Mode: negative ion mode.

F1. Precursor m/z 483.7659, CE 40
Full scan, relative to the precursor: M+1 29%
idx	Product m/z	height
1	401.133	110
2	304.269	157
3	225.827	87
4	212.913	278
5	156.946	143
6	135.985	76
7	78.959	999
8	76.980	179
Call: Reads as inorganic or metal-containing ion. tR 16.5 min.

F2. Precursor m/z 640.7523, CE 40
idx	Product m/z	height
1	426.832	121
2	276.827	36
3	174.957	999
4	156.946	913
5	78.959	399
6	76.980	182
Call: Reads as inorganic or metal-containing ion. tR 16.5 min.

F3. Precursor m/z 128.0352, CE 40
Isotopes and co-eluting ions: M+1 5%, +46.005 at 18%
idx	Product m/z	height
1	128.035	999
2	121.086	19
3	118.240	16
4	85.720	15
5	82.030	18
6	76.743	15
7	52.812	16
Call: The ion is C5H6NO3-. A better scan would help confirm this. tR 16.5 min.

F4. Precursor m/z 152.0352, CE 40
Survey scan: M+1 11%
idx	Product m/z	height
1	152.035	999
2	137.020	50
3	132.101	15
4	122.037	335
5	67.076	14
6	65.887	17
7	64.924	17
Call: The ion is C7H6NO3-. A better scan would help confirm this. tR 16.5 min.

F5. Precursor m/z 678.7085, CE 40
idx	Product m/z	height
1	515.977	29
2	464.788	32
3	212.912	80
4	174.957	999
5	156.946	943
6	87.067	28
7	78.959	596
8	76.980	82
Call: Reads as inorganic or metal-containing ion. tR 16.5 min.

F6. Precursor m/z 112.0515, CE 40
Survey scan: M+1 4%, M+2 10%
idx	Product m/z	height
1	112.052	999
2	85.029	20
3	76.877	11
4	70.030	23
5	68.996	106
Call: The ion is C4H6N3O-. A better scan would help confirm this. tR 16.5 min.

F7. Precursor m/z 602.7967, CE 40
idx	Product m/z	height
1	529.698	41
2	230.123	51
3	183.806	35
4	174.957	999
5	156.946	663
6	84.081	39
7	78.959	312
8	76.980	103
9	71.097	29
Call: Reads as inorganic or metal-containing ion. tR 16.5 min.

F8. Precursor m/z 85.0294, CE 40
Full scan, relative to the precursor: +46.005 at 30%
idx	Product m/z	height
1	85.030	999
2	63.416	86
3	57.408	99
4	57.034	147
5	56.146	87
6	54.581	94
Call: The ion is C4H5O2-. Possibly formed in the source. tR 16.5 min.

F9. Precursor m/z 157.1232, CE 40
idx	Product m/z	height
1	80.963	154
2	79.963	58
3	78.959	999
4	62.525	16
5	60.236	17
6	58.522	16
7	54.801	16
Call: Ion formula probably C9H17O2-. Some main peaks are unassigned, so the spectrum may be mixed. The spectrum may be mixed. tR 16.5 min.

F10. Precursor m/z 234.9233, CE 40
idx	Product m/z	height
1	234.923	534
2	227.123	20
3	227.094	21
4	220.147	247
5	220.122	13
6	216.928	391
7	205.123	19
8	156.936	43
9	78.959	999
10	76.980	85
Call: Reads as inorganic or metal-containing ion. The spectrum may be mixed. tR 16.5 min.

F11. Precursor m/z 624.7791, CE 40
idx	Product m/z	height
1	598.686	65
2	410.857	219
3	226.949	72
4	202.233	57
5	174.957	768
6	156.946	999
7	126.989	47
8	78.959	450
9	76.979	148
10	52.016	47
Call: Reads as inorganic or metal-containing ion. tR 16.5 min.

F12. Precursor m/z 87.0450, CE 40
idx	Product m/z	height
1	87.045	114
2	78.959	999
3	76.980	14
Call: Ion formula probably C4H7O2-. Some main peaks are unassigned, so the spectrum may be mixed. The spectrum may be mixed. tR 16.6 min.

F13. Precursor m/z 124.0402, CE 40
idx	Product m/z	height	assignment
1	124.040	999	C6H6NO2- precursor
2	109.017	78	C5H3NO2-•
3	96.046	139	C5H6NO- loss of CO
4	94.029	155	C5H4NO- loss of CH2O
5	82.030	47	C4H4NO- loss of C2H2O
6	78.959	225
7	66.035	75	C4H4N- loss of C2H2O2
8	53.920	40
Call: The ion is C6H6NO2-. tR 16.6 min.

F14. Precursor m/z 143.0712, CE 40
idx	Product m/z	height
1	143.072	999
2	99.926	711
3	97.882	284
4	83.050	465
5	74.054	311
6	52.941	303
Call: The ion is C7H11O3-. The spectrum may be mixed. tR 16.6 min.

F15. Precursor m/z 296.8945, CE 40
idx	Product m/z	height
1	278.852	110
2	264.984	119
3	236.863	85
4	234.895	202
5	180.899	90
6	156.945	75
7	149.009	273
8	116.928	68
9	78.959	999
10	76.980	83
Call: Reads as inorganic or metal-containing ion. tR 16.6 min.

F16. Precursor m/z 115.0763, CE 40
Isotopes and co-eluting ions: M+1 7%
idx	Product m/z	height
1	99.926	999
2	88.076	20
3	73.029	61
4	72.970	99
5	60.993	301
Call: Ion formula probably C6H11O2-. Some main peaks are unassigned, so the spectrum may be mixed. tR 16.6 min.

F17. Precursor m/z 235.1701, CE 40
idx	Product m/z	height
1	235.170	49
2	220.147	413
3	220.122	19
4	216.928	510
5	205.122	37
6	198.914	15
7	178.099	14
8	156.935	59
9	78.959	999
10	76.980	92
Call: C15H23O2-; most likely C15H24O2 as [M-H]-. No structure assigned. Some main peaks are unassigned, so the spectrum may be mixed. The spectrum may be mixed. tR 16.6 min.

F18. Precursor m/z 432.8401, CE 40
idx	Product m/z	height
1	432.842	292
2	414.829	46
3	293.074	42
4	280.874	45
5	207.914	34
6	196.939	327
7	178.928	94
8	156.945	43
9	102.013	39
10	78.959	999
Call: Reads as inorganic or metal-containing ion. tR 16.6 min.

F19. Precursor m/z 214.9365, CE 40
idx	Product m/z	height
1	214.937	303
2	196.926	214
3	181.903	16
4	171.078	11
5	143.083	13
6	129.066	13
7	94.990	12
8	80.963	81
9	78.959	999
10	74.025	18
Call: Reads as inorganic or metal-containing ion. The spectrum may be mixed. tR 16.6 min.

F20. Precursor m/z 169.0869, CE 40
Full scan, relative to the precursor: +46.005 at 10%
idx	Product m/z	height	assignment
1	169.086	124	C9H13O3- precursor
2	125.097	999	C8H13O- loss of CO2
3	125.061	30
4	109.040	37
5	107.967	31
6	91.902	33
7	78.959	98
8	66.092	36
9	57.993	30
10	57.034	41	C3H5O- loss of C6H8O2
Call: C9H13O3-; most likely C9H14O3 as [M-H]-. No structure assigned. A better scan would help confirm this. tR 16.6 min.
Chance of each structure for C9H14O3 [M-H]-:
0.11 1,2,2-trimethyl-4-oxocyclopentane-1-carboxylic acid, CC1(C)CC(=O)CC1(C)C(=O)O
0.06 CC(=O)C1CC(C(=O)O)C1(C)C
0.03 2,2-dimethyl-4-oxocyclohexane-1-carboxylic acid, CC1(C)CC(=O)CCC1C(=O)O
0.80 none of these

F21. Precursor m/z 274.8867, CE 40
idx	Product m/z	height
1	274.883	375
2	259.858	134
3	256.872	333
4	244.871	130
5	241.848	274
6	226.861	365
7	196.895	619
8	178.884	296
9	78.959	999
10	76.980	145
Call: Reads as inorganic or metal-containing ion. The spectrum may be mixed. tR 16.6 min.

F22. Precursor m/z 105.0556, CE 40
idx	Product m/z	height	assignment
1	79.652	105
2	61.029	398	C2H5O2- loss of C2H4O
3	59.014	999	C2H3O2- loss of C2H6O
4	58.683	93
Call: [M-H]- of C4H10O3; a weak lead is Diethylene glycol, OCCOCCO or something close to it. Likely class: Organooxygen compounds. tR 16.6 min.
Chance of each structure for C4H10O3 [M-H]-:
0.45 Diethylene glycol, OCCOCCO
0.55 none of these

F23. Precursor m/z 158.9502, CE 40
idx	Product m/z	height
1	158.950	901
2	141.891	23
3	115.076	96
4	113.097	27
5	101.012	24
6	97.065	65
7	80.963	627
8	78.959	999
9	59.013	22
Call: Reads as inorganic or metal-containing ion. The spectrum may be mixed. tR 16.6 min.

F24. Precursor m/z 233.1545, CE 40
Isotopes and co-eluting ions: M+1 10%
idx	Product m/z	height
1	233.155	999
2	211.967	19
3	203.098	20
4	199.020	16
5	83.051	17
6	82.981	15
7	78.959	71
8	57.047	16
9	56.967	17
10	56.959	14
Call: Ion formula probably C15H21O2-. tR 16.6 min.

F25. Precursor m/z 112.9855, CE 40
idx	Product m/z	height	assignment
1	112.986	36	C2F3O2- precursor
2	85.029	50
3	69.035	32
4	68.996	999	CF3- loss of CO2
5	57.034	34
Call: [M-H]- of C2HF3O2; a weak lead is Trifluoroacetic acid, O=C(O)C(F)(F)F or something close to it. Likely class: Carboxylic acids and derivatives. tR 16.6 min.
Chance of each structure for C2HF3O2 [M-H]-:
0.49 Trifluoroacetic acid, O=C(O)C(F)(F)F
0.51 none of these

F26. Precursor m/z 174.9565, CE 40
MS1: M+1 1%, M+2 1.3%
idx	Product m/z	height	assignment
1	174.957	258	CH5O6P2- precursor
2	156.946	999	CH3O5P2- loss of H2O
3	78.959	417	O3P- metaphosphate
Call: [M-H]- of CH6O6P2, probably Medronic acid, O=P(O)(O)CP(=O)(O)O. Likely class: Organic phosphonic acids and derivatives. tR 16.7 min.
Chance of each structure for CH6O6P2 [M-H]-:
0.81 Medronic acid, O=P(O)(O)CP(=O)(O)O
0.19 none of these

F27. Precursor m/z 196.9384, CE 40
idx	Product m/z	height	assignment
1	196.939	225	CH4NaO6P2- precursor
2	178.928	24
3	178.884	13
4	78.959	999	O3P- metaphosphate
Call: [M+Na-2H]- of CH6O6P2, probably Medronic acid, O=P(O)(O)CP(=O)(O)O. Likely class: Organic phosphonic acids and derivatives. Another ion of the same compound would help confirm this. tR 16.7 min.

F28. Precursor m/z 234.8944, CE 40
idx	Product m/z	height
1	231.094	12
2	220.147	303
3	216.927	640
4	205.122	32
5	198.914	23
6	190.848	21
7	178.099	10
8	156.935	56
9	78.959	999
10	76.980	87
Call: Reads as inorganic or metal-containing ion. The spectrum may be mixed. tR 16.7 min.

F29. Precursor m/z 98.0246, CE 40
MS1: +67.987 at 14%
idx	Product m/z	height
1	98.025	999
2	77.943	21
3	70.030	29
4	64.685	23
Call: The ion is C4H4NO2-. A better scan would help confirm this. tR 16.7 min.

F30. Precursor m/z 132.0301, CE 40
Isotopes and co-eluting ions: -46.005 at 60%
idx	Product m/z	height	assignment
1	132.030	488	C4H6NO4- precursor
2	115.004	281	C4H3O4- loss of NH3
3	88.040	999	C3H6NO2- loss of CO2
4	72.427	163
Call: The ion is C4H6NO4-. Likely class: Carboxylic acids and derivatives. tR 16.7 min.

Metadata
MS platform: Thermo Q Exactive HF-X Orbitrap
Run details: run type: pooled QC; method: data-dependent MS/MS, negative mode; chromatography: HILIC; SeQuant ZIC- pHILIC (150 x 2.1mm,5um); material: Brain
Study: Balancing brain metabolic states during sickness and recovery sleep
